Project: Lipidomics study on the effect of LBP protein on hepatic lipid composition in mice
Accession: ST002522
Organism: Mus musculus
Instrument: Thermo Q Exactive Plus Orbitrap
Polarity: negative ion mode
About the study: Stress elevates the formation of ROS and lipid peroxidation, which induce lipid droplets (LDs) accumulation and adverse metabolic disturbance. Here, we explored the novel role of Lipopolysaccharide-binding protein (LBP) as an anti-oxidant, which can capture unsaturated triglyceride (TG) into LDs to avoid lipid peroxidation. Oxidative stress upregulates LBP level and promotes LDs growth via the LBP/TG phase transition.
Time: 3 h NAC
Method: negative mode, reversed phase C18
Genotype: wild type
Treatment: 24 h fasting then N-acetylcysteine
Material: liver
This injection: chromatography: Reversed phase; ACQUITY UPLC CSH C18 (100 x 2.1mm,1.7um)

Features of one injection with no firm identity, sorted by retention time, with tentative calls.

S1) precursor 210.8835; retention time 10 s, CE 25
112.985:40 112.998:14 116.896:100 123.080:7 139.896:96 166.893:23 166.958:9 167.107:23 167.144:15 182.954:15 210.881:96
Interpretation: Reads as inorganic or metal-containing ion. The spectrum may be mixed.

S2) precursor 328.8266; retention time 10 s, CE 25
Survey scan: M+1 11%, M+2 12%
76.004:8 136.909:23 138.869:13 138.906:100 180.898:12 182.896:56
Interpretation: Reads as inorganic or metal-containing ion.

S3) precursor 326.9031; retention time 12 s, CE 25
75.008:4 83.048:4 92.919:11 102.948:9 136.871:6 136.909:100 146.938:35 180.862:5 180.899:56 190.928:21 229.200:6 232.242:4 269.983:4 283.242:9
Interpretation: Reads as inorganic or metal-containing ion. The spectrum may be mixed.

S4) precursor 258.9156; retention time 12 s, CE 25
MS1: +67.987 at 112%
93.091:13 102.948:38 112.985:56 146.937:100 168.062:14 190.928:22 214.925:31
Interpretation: Reads as inorganic or metal-containing ion.

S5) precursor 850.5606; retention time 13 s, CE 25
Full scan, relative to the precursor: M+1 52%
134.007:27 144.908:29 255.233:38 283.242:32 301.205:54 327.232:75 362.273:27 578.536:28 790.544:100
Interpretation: Composition C47H81NO10P-; not identified further.

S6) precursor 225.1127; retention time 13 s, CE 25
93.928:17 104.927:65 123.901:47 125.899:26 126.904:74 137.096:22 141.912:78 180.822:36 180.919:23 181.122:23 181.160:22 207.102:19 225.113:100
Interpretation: No confident formula. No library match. The spectrum may be mixed.

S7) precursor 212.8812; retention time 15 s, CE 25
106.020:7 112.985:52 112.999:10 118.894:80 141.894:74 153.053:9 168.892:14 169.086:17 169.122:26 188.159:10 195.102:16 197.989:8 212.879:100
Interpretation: Reads as inorganic or metal-containing ion. The spectrum may be mixed.

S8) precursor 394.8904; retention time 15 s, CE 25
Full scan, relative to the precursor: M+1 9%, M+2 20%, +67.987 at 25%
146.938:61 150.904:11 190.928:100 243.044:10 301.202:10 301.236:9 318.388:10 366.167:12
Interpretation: Reads as inorganic or metal-containing ion. This scan alone may not settle the call.

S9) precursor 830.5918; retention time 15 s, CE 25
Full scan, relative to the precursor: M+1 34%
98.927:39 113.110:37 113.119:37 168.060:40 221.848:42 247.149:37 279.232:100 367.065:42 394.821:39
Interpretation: Likely the lipid PC 36:2 (C44H84NO8P, [M+HCOO]-).

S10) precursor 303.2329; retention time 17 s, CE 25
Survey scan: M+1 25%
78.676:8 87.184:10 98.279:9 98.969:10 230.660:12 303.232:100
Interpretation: Best ion formula, uncertain: C20H31O2-. This scan alone may not settle the call.

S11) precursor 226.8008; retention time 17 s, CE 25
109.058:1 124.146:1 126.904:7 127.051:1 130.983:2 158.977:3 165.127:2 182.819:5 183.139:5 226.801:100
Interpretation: Reads as inorganic or metal-containing ion.

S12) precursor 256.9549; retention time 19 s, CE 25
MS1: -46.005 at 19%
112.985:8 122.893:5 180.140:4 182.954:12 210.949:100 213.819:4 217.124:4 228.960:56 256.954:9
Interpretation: Reads as inorganic or metal-containing ion.

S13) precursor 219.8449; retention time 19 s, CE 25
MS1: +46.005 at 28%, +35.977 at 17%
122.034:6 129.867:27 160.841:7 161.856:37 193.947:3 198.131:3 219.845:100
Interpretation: Reads as inorganic or metal-containing ion. This scan alone may not settle the call.

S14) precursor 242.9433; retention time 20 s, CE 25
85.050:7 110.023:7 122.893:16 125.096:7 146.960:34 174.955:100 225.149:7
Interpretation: Reads as inorganic or metal-containing ion. The spectrum may be mixed.

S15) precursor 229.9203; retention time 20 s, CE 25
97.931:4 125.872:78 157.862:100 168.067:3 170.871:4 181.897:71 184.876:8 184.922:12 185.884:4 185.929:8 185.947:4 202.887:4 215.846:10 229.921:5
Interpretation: Reads as inorganic or metal-containing ion. The spectrum may be mixed.

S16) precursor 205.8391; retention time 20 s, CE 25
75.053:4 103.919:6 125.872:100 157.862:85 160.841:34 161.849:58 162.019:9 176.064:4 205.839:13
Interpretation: Reads as inorganic or metal-containing ion.

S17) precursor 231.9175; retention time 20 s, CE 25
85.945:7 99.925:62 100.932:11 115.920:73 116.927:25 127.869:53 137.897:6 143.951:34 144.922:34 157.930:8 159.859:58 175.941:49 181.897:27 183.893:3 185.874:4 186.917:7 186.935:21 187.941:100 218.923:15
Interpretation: Reads as inorganic or metal-containing ion. The spectrum may be mixed.

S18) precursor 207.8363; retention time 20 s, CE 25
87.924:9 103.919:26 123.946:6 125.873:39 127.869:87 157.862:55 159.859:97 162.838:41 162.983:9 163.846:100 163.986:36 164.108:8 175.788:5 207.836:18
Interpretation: Reads as inorganic or metal-containing ion. The spectrum may be mixed.

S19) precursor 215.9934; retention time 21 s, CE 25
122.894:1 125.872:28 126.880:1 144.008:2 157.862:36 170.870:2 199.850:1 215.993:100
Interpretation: Reads as inorganic or metal-containing ion. This scan alone may not settle the call. The spectrum may be mixed.

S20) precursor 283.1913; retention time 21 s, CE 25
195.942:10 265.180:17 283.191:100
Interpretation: Likely formula C16H28O4 ([M-H]-, ion C16H27O4-). This scan alone may not settle the call. The spectrum may be mixed.
Annotated peaks: 283.191 C16H27O4- precursor | 265.180 C16H25O3- (loss of H2O)

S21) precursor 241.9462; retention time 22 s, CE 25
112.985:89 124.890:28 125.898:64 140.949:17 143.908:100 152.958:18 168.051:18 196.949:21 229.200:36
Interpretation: Reads as inorganic or metal-containing ion.

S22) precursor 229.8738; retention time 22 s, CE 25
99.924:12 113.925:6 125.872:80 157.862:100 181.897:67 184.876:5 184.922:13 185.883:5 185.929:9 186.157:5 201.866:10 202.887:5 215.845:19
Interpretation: Reads as inorganic or metal-containing ion. The spectrum may be mixed.
